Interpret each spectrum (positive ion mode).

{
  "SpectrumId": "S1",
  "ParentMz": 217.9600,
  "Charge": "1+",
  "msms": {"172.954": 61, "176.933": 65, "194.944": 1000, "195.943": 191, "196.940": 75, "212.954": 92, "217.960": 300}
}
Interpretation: Reads as inorganic or metal-containing ion. Retention time: 0.1 min.

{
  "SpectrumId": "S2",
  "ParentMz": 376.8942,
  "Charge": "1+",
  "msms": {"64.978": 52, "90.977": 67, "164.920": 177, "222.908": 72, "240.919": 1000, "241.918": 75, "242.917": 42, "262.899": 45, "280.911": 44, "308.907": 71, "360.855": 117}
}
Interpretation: Reads as inorganic or metal-containing ion. Retention time: 0.3 min.

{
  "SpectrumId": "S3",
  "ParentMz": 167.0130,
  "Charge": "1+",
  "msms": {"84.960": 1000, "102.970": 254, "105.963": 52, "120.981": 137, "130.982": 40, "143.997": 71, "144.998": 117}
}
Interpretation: Reads as inorganic or metal-containing ion. Retention time: 0.3 min.

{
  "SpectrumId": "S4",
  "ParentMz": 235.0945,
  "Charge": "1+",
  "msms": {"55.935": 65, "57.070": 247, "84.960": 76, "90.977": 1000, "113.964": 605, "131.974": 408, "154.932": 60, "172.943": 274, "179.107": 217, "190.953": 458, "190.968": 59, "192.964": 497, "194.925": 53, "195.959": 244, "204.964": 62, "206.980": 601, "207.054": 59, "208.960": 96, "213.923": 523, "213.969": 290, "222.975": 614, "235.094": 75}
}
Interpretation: Best ion formula, uncertain: C11H16NaO4+. The call may need more than this one scan. Some main peaks are unassigned, so the spectrum may be mixed. Retention time: 0.3 min.

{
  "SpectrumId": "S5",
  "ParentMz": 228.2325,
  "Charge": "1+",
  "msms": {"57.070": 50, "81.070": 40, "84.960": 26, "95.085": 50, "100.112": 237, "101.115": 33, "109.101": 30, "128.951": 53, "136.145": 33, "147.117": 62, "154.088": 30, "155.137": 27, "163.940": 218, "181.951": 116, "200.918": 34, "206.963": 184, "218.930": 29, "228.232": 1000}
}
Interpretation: Ion C14H30NO+, likely [M+H]+ of C14H29NO; structure open. Retention time: 0.8 min.

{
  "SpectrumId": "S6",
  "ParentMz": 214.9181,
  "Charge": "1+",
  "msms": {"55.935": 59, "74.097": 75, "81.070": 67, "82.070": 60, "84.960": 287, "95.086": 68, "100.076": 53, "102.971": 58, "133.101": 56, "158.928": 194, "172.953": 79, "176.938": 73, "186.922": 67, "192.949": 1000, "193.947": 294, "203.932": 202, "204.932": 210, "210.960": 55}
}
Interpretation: Reads as inorganic or metal-containing ion. Retention time: 1.2 min.

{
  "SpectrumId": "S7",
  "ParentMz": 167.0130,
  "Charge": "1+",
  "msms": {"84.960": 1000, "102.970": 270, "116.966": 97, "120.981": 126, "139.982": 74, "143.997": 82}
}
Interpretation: Reads as inorganic or metal-containing ion. Retention time: 1.3 min.

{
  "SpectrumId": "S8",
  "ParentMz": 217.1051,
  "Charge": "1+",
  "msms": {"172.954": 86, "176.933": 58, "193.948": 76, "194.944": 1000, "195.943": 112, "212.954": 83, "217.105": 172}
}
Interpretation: Reads as inorganic or metal-containing ion. Retention time: 1.4 min.

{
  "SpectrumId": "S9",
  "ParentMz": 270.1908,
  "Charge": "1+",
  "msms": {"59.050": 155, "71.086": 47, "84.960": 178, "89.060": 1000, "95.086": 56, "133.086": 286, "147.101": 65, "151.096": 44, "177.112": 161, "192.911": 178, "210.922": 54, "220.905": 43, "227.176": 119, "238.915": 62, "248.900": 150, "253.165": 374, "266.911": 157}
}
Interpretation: Tentatively 2,5,8,11,14-Pentaoxahexadecan-16-ol, COCCOCCOCCOCCOCCO (C11H24O6, [M+NH4]+). Retention time: 1.6 min.
Ranked candidates for C11H24O6 [M+NH4]+: 2,5,8,11,14-Pentaoxahexadecan-16-ol, COCCOCCOCCOCCOCCO, p=53%; OCCCOCCOCCOCCOCCO (in silico), p=3%; other, p=44%
Peak formulas, by exact mass: m/z 59.050 C3H7O+; m/z 71.086 C5H11+; m/z 89.060 C4H9O2+; m/z 95.086 C7H11+; m/z 133.086 C6H13O3+; m/z 147.101 C7H15O3+; m/z 151.096 C6H15O4+; m/z 177.112 C8H17O4+; m/z 253.165 C11H25O6+

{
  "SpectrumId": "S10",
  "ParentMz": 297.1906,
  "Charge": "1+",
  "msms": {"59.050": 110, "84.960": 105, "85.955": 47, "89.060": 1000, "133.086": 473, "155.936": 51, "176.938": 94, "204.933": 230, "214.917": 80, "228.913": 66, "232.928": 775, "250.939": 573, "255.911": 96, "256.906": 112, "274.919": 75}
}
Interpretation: Ion C13H29O7+, likely [M+H]+ of C13H28O7; structure open. Some main peaks are unassigned, so the spectrum may be mixed. Retention time: 1.8 min.

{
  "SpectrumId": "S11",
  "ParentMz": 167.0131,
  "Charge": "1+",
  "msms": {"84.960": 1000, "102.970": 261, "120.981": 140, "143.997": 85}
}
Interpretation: Reads as inorganic or metal-containing ion. Retention time: 2.0 min.

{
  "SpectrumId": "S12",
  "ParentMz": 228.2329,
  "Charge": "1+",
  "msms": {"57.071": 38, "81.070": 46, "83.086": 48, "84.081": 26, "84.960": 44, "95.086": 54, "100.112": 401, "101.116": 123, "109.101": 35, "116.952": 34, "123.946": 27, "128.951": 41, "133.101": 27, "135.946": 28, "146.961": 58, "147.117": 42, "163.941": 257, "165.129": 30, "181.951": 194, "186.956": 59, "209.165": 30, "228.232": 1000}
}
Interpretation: Best ion formula, uncertain: C14H30NO+. Retention time: 2.3 min.

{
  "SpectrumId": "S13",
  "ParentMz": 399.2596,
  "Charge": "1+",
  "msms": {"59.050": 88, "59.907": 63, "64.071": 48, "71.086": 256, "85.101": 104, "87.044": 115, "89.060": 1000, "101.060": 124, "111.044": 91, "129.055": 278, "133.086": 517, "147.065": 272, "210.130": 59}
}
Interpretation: Best ion formula, uncertain: C18H39O9+. Retention time: 2.4 min.
Ranked candidates for C18H38O9 [M+H]+: CC(O)COC(C)COCCOCCOCCOCCOCCOCCO (in silico), p=6%; COCCOCCOCCOCCOCCOCCOCCOCCOC, p=6%; other, p=88%
Peak formulas, by exact mass: m/z 59.050 C3H7O+; m/z 71.086 C5H11+; m/z 85.101 C6H13+; m/z 87.044 C4H7O2+; m/z 89.060 C4H9O2+; m/z 101.060 C5H9O2+; m/z 111.044 C6H7O2+; m/z 129.055 C6H9O3+; m/z 133.086 C6H13O3+; m/z 147.065 C6H11O4+

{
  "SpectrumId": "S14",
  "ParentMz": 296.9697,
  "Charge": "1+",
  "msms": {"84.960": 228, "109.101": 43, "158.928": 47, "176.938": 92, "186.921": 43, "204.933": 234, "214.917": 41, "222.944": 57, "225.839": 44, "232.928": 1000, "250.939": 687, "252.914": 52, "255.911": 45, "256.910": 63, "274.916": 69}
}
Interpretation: Reads as inorganic or metal-containing ion. Retention time: 2.5 min.

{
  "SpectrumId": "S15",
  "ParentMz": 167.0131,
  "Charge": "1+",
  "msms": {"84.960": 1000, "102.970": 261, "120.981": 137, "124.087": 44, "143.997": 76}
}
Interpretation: Reads as inorganic or metal-containing ion. Retention time: 2.5 min.

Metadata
Mass spectrometer: Q Exactive
Run type: blank
Method: C18 RP UHPLC, positive LC-MS/MS, Q Exactive
Dataset: Kulomo-related molecule 94NPD1
Keywords: kulomo, metabolite
MassIVE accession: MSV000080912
